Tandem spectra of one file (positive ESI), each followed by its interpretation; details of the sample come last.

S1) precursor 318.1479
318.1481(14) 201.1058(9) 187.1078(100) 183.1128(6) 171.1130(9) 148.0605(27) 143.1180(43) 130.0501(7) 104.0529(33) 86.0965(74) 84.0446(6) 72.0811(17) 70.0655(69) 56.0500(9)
C13H24N3O4S+; most likely C13H23N3O4S as [M+H]+. No structure assigned. Confidence 0.72. Eluted at 32 s.
Peak formulas, by exact mass: 318.1481 C13H24N3O4S+ (precursor); 201.1058 C9H17N2OS+; 187.1078 C8H15N2O3+; 183.1128 C9H15N2O2+; 171.1130 C8H15N2O2+; 148.0605 C5H10NO4+; 143.1180 C7H15N2O+; 130.0501 C5H8NO3+; 104.0529 C4H10NS+; 86.0965 C5H12N+; 84.0446 C4H6NO+; 72.0811 C4H10N+; 70.0655 C4H8N+; 56.0500 C3H6N+
Candidates for C13H23N3O4S [M+H]+, with the chance of each: 0.23 Met-Pro-Ala, CSCCC(N)C(=O)N1CCCC1C(=O)NC(C)C(=O)O; 0.06 CSCCC(N)C(=O)N1CCCC1C(=O)NCCC(=O)O (in silico); 0.03 COC(=O)CNC(=O)C1CCCN1C(=O)C(N)CCSC (in silico); 0.68 none of these

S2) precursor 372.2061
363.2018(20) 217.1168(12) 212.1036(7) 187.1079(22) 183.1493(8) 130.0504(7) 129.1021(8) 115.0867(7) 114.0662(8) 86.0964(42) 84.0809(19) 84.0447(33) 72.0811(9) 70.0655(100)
Small ions: 130.0504 C5H8NO3+, 129.1021 C6H13N2O+, 115.0867 C5H11N2O+, 114.0662 C4H8N3O+, 86.0964 C5H12N+, 84.0809 C5H10N+, 84.0447 C4H6NO+, 72.0811 C4H10N+, 70.0655 C4H8N+. Often a marker: 86.0964 (leucine or isoleucine immonium), 84.0809 (lysine or pipecolate immonium), 84.0447 (glutamate or glutamine fragment); isomers are possible. Tentative formulas, best first: C16H30N5O3S+ 0.17. Eluted at 40 s.

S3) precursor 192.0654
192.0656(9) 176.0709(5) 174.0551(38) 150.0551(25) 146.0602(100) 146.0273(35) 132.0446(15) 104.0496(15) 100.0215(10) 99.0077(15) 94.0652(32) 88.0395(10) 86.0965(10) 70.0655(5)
C10H10NO3+; most likely C10H9NO3 as [M+H]+. No structure assigned. Confidence 0.85. Eluted at 29 s.
Peak formulas, by exact mass: 192.0656 C10H10NO3+ (precursor); 174.0551 C10H8NO2+ (H2O lost); 150.0551 C8H8NO2+ (C2H2O lost); 146.0602 C9H8NO+ (CH2O2 lost); 132.0446 C8H6NO+ (C2H4O2 lost); 104.0496 C7H6N+ (C3H4O3 lost); 99.0077 C4H3O3+ (C6H7N lost); 94.0652 C6H8N+ (C4H2O3 lost); 88.0395 C3H6NO2+

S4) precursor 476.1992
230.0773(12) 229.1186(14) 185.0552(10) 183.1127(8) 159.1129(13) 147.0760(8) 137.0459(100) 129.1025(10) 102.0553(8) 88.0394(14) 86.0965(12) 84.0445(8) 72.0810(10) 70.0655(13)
Small ions: 159.1129 C7H15N2O2+, 147.0760 C5H11N2O3+, 137.0459 C5H5N4O+, 129.1025 C6H13N2O+, 102.0553 C4H8NO2+, 88.0394 C3H6NO2+, 86.0965 C5H12N+, 84.0445 C4H6NO+, 72.0810 C4H10N+, 70.0655 C4H8N+. Tentative formulas, best first: C18H30N5O10+ 0.21. Eluted at 28 s.

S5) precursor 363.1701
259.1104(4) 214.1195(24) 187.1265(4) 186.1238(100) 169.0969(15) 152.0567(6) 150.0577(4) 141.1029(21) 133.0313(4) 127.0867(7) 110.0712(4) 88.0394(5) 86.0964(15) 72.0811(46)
[M+H]+ of C14H26N4O5S; a weak lead is Asn-Val-Met, CSCCC(NC(=O)C(NC(=O)C(N)CC(N)=O)C(C)C)C(=O)O or something close to it. Class: Polypeptides. Confidence 0.60. Eluted at 47 s.
Peak formulas, by exact mass: 259.1104 C11H19N2O3S+; 214.1195 C9H16N3O3+; 186.1238 C8H16N3O2+; 169.0969 C8H13N2O2+; 150.0577 C5H12NO2S+; 141.1029 C7H13N2O+; 133.0313 C5H9O2S+; 127.0867 C6H11N2O+; 88.0394 C3H6NO2+; 86.0964 C5H12N+; 72.0811 C4H10N+
Candidates for C14H26N4O5S [M+H]+, with the chance of each: 0.60 Asn-Val-Met, CSCCC(NC(=O)C(NC(=O)C(N)CC(N)=O)C(C)C)C(=O)O; 0.40 none of these

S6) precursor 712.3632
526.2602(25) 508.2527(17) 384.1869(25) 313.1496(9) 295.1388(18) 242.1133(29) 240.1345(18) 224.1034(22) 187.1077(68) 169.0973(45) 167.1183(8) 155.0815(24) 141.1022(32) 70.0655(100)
Small ions: 169.0973 C8H13N2O2+, 167.1183 C9H15N2O+, 155.0815 C7H11N2O2+, 141.1022 C7H13N2O+, 70.0655 C4H8N+. Often a marker: 70.0655 (proline immonium); isomers are possible. Eluted at 34 s.

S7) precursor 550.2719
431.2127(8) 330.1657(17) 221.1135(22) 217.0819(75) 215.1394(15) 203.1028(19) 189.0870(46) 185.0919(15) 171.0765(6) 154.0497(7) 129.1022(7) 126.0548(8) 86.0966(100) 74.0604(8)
Best ion formula, uncertain: C22H40N5O11+. This scan alone may not settle the call. Confidence 0.72. Eluted at 47 s.
Peak formulas, by exact mass: 431.2127 C18H31N4O8+; 330.1657 C14H24N3O6+; 221.1135 C8H17N2O5+; 217.0819 C8H13N2O5+; 215.1394 C10H19N2O3+; 203.1028 C8H15N2O4+; 189.0870 C7H13N2O4+; 185.0919 C8H13N2O3+; 171.0765 C7H11N2O3+; 154.0497 C7H8NO3+; 129.1022 C6H13N2O+; 126.0548 C6H8NO2+; 86.0966 C5H12N+; 74.0604 C3H8NO+

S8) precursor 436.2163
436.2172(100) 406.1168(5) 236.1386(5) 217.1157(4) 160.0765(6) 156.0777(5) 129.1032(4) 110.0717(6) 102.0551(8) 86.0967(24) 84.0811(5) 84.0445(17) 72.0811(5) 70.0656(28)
C18H31N5NaO6+; most likely C18H31N5O6 as [M+Na]+. No structure assigned. This ion alone may not settle the call. Confidence 0.78. Eluted at 36 s.
Peak formulas, by exact mass: 436.2172 C18H31N5NaO6+ (precursor); 217.1157 C7H18N2NaO4+; 160.0765 C10H10NO+; 129.1032 C6H13N2O+; 110.0717 C5H8N3+; 102.0551 C4H8NO2+; 86.0967 C5H12N+; 84.0811 C5H10N+; 84.0445 C4H6NO+; 72.0811 C4H10N+; 70.0656 C4H8N+
